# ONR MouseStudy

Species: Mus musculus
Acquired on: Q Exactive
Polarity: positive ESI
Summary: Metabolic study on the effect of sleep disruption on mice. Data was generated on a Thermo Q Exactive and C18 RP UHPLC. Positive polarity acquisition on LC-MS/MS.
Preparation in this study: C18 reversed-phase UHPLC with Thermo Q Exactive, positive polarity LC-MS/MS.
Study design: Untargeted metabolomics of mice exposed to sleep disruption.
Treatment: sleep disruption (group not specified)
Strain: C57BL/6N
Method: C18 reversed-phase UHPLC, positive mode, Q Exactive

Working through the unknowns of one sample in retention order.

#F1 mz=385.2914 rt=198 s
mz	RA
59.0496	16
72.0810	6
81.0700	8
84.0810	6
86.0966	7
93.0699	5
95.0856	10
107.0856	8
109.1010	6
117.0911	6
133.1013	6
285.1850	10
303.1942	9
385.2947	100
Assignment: By mass alone: 109.1010 C8H13+, 107.0856 C8H11+, 95.0856 C7H11+, 93.0699 C7H9+, 86.0966 C5H12N+, 84.0810 C5H10N+, 81.0700 C6H9+, 72.0810 C4H10N+, 59.0496 C3H7O+.

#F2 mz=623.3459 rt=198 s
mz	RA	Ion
86.0965	16	C5H12N+
148.0758	16	C9H10NO+
164.0707	22	C9H10NO2+
166.0863	27	C9H12NO2+
182.0816	17	C9H12NO3+
299.1386	23	C17H19N2O3+
301.1539	25	C17H21N2O3+
343.1653	18	C19H23N2O4+
344.1725	16
466.2338	100	C26H32N3O5+
467.2389	50	C26H33N3O5+•
468.2486	17	C26H34N3O5+
591.3170	31	C33H43N4O6+
592.3162	14
Assignment: Tentative composition C34H47N4O7+. This scan alone may not settle the call.

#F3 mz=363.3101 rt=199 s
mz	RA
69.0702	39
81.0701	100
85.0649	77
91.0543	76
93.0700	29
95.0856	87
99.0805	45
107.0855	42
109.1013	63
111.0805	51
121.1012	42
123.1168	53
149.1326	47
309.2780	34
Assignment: Mass differences fit 3 H2O to 309.2780. By mass alone: 149.1326 C11H17+, 123.1168 C9H15+, 109.1013 C8H13+, 107.0855 C8H11+, 95.0856 C7H11+, 93.0700 C7H9+, 91.0543 C7H7+, 81.0701 C6H9+, 69.0702 C5H9+.

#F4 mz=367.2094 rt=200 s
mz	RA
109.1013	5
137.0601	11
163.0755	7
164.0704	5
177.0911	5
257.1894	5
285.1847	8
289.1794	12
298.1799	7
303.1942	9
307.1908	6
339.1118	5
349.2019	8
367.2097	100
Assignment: Mass differences fit CH2O2 + H2O to 303.1942. By mass alone: 109.1013 C8H13+.

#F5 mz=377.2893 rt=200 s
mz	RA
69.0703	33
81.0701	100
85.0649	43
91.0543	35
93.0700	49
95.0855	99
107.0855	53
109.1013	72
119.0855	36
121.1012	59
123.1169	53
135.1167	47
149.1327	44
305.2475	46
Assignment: By mass alone: 149.1327 C11H17+, 135.1167 C10H15+, 123.1169 C9H15+, 119.0855 C9H11+, 109.1013 C8H13+, 107.0855 C8H11+, 95.0855 C7H11+, 93.0700 C7H9+, 91.0543 C7H7+, 81.0701 C6H9+, 69.0703 C5H9+.

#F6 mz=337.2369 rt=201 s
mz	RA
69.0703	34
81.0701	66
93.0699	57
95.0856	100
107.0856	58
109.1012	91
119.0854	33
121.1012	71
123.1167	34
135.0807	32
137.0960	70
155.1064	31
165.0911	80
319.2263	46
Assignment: Mass differences fit H2O to 319.2263. By mass alone: 123.1167 C9H15+, 119.0854 C9H11+, 109.1012 C8H13+, 107.0856 C8H11+, 95.0856 C7H11+, 93.0699 C7H9+, 81.0701 C6H9+, 69.0703 C5H9+.

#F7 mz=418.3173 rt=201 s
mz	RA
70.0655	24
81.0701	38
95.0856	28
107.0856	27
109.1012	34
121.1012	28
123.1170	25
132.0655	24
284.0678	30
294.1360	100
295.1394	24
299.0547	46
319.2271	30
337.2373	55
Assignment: By mass alone: 132.0655 C5H10NO3+, 123.1170 C9H15+, 109.1012 C8H13+, 107.0856 C8H11+, 95.0856 C7H11+, 81.0701 C6H9+, 70.0655 C4H8N+.

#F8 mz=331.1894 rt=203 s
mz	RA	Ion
81.0701	20	C6H9+
95.0855	22	C7H11+
107.0855	13	C8H11+
109.1012	15	C8H13+
114.1277	12
209.1329	19	C16H17+
211.1120	46	C15H15O+
256.9901	13
267.1742	100	C19H23O+
268.1773	26
285.1844	54	C19H25O2+
286.1871	13
299.0003	40
331.1910	18	C20H27O4+ (precursor)
Assignment: C20H27O4+; most likely C20H26O4 as [M+H]+. No structure assigned.
Structure candidates for C20H26O4 [M+H]+, most likely first: 15-Hydroxy-7-oxodehydroabietic acid, CC(C)(O)c1ccc2c(c1)C(=O)CC1C(C)(C(=O)O)CCCC21C (0.15); CC(C)c1ccc2c(c1)C(=O)CC1C(C)(C(=O)O)CCC(O)C21C (0.05); none of these (0.80)

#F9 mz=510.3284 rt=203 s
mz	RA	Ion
81.0701	70	C6H9+
93.0700	54	C7H9+
95.0856	76	C7H11+
99.0804	47	C6H11O+
109.1015	68	C8H13+
110.0714	54
120.0658	72
121.1012	43
133.1014	45
173.1172	63	C9H17O3+
189.1131	47	C9H17O4+
195.1380	51	C12H19O2+
206.0813	60	C11H12NO3+
277.2170	100	C18H29O2+
Assignment: Ion formula C24H48NO10+; adduct and structure open. This scan alone may not settle the call.

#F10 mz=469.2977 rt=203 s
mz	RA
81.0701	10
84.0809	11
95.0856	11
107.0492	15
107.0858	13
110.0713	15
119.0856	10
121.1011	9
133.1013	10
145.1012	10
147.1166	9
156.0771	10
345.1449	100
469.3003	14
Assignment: By mass alone: 147.1166 C11H15+, 145.1012 C11H13+, 119.0856 C9H11+, 107.0858 C8H11+, 95.0856 C7H11+, 84.0809 C5H10N+, 81.0701 C6H9+.

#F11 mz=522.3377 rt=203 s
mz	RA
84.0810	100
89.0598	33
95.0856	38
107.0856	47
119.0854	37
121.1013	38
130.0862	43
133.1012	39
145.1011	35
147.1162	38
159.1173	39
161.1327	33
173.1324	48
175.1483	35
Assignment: By mass alone: 173.1324 C13H17+, 161.1327 C12H17+, 159.1173 C12H15+, 147.1162 C11H15+, 145.1011 C11H13+, 119.0854 C9H11+, 107.0856 C8H11+, 95.0856 C7H11+, 89.0598 C4H9O2+, 84.0810 C5H10N+.

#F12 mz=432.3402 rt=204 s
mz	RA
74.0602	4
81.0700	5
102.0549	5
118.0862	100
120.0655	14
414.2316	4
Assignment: By mass alone: 120.0655 C4H10NO3+, 118.0862 C5H12NO2+.

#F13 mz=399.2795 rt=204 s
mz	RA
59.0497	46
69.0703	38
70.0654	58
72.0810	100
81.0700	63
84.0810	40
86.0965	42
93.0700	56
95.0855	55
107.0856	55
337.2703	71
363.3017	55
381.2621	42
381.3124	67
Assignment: Mass differences fit HCl to 363.3017. By mass alone: 107.0856 C8H11+, 95.0855 C7H11+, 93.0700 C7H9+, 86.0965 C5H12N+, 84.0810 C5H10N+, 81.0700 C6H9+, 72.0810 C4H10N+, 70.0654 C4H8N+, 69.0703 C5H9+, 59.0497 C3H7O+.

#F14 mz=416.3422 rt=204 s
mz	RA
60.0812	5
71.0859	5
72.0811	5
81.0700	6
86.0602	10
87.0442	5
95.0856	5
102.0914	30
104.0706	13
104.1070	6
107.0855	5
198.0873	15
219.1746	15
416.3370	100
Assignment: By mass alone: 107.0855 C8H11+, 104.1070 C5H14NO+, 104.0706 C4H10NO2+, 95.0856 C7H11+, 87.0442 C4H7O2+, 86.0602 C4H8NO+, 81.0700 C6H9+, 72.0811 C4H10N+, 71.0859 C5H11+, 60.0812 C3H10N+.

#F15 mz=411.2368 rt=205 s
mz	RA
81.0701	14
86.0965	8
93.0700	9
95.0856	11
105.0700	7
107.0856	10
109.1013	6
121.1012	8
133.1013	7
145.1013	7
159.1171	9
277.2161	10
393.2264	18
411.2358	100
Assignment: Formula candidates: C23H31N4O3+ (100% of fragment height). Mass differences fit H2O to 393.2264. By mass alone: 159.1171 C12H15+, 145.1013 C11H13+, 109.1013 C8H13+, 107.0856 C8H11+, 105.0700 C8H9+, 95.0856 C7H11+, 93.0700 C7H9+, 86.0965 C5H12N+, 81.0701 C6H9+.
